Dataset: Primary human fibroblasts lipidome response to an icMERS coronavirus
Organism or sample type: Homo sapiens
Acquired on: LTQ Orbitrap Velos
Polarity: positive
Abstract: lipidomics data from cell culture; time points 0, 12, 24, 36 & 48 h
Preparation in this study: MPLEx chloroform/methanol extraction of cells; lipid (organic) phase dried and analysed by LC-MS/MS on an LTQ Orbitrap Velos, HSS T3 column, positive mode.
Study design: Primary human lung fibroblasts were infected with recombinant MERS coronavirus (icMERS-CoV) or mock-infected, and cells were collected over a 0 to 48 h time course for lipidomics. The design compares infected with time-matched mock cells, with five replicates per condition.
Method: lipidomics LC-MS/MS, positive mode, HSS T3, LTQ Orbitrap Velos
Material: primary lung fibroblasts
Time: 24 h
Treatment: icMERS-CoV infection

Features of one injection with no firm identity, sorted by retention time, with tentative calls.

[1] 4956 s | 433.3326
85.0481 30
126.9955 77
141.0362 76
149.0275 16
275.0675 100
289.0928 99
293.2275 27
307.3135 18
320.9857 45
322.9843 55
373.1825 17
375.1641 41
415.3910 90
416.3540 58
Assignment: Ion formula probably C27H45O4+. This scan alone may not settle the call. Some main peaks are unassigned, so the spectrum may be mixed.

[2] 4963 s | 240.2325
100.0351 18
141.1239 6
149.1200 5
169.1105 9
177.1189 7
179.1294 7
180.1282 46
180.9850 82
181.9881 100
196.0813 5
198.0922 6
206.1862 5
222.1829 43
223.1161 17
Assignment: Ion formula probably C15H30NO+. Some main peaks are unassigned, so the spectrum may be mixed.

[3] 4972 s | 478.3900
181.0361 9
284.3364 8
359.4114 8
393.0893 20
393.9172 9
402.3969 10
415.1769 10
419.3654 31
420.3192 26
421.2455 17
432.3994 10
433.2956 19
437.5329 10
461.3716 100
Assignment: Ion formula probably C29H52NO4+. Some main peaks are unassigned, so the spectrum may be mixed.

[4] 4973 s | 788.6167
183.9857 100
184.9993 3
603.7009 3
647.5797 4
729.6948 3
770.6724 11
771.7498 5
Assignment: Ion formula probably C44H87NO8P+. This scan alone may not settle the call. Some main peaks are unassigned, so the spectrum may be mixed.

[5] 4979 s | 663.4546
439.2036 11 C26H32O4P+
495.2661 100 C30H40O4P+
551.3294 67 C34H48O4P+
607.3918 20 C38H56O4P+ (loss of C4H8)
663.4515 2 C42H64O4P+ precursor
Assignment: Likely Tris(2,4-di-tert-butylphenyl)phosphate, CC(C)(C)c1ccc(OP(=O)(Oc2ccc(C(C)(C)C)cc2C(C)(C)C)Oc2ccc(C(C)(C)C)cc2C(C)(C)C)c(C(C)(C)C)c1 (C42H63O4P, [M+H]+). (p = 0.80).
Candidates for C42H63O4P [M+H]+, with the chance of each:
- Tris(2,4-di-tert-butylphenyl)phosphate, CC(C)(C)c1ccc(OP(=O)(Oc2ccc(C(C)(C)C)cc2C(C)(C)C)Oc2ccc(C(C)(C)C)cc2C(C)(C)C)c(C(C)(C)C)c1 (0.80)
- tris(3,5-ditert-butylphenyl) phosphate, CC(C)(C)c1cc(OP(=O)(Oc2cc(C(C)(C)C)cc(C(C)(C)C)c2)Oc2cc(C(C)(C)C)cc(C(C)(C)C)c2)cc(C(C)(C)C)c1 (0.04)
- something else (0.16)

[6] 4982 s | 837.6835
146.9821 7 C2H5NaO4P+
184.0736 3
654.6169 94
778.6089 100 C44H86NNaO6P+ (loss of C3H9N)
837.6836 21 C47H95N2NaO6P+ precursor
Assignment: Likely the lipid SM 42:1;O2 (C47H95N2O6P, [M+Na]+). (p = 0.80)

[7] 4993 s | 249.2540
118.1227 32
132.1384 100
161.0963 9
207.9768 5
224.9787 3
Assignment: By mass alone: 132.1384 C7H18NO+, 118.1227 C6H16NO+. Formula: undetermined. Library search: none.

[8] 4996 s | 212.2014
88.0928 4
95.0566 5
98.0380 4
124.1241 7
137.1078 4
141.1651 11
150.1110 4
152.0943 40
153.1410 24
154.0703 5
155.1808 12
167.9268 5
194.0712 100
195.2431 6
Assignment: Ion formula probably C13H26NO+. This scan alone may not settle the call. Some main peaks are unassigned, so the spectrum may be mixed.

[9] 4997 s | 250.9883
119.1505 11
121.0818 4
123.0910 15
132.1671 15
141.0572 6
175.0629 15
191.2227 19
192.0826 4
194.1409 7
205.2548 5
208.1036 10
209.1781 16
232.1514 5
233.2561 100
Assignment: Likely inorganic or metal-containing ion. This scan alone may not settle the call. (p = 0.78)

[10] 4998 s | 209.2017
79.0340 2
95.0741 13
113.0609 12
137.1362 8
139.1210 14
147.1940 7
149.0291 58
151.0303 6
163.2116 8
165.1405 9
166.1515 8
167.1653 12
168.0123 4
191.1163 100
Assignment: Ion formula C13H25N2+; adduct and structure open. This scan alone may not settle the call. Some main peaks are unassigned, so the spectrum may be mixed.

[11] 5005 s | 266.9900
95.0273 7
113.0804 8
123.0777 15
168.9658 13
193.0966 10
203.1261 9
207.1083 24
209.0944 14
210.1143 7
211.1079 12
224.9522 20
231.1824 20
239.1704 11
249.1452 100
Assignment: Likely inorganic or metal-containing ion. This scan alone may not settle the call. (p = 0.78)

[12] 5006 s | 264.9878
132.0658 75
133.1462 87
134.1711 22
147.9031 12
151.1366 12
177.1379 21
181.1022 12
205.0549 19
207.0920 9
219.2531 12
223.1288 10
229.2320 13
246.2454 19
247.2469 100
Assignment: Formula: undetermined. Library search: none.

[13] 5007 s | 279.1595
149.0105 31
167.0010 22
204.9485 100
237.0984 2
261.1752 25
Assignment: Ion formula C16H23O4+; adduct and structure open. This scan alone may not settle the call. Some main peaks are unassigned, so the spectrum may be mixed.

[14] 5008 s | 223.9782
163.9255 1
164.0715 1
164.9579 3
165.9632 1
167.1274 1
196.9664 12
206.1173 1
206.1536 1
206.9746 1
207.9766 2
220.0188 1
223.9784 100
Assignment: Likely inorganic or metal-containing ion. (p = 0.80)

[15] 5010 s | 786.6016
183.9789 100
504.4292 2
531.4753 5 C35H63O3+
557.5665 2
559.6260 4
648.8991 2
701.3824 3
726.5723 3
727.5291 5 C41H76O8P+ (loss of C3H9N)
728.4578 2
752.2436 2
768.6703 7
769.5237 9
778.0112 3
Assignment: Ion formula probably C44H85NO8P+. (p = 0.75)
